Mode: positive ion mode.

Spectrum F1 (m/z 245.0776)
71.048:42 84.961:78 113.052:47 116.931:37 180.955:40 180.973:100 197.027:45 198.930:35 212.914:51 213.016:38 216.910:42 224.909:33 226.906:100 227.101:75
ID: No formula scored well. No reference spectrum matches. It comes off at 778 s.

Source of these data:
Organism: Mus musculus
MS platform: 6545 Q-TOF LC/MS
Extract: chloroform-methanol-water (1:3:1)
Latitude and longitude as deposited: 40.00 N, 83.02 W
Material: bronchoalveolar lavage fluid
Treatment: untreated
Health: healthy
Title: Metadata upload MSV000089900 -GNPS - Untargeted metabolomics of mice BALF (treatment of ARDS with engineered EVs) (POSITIVE mode)
Accession: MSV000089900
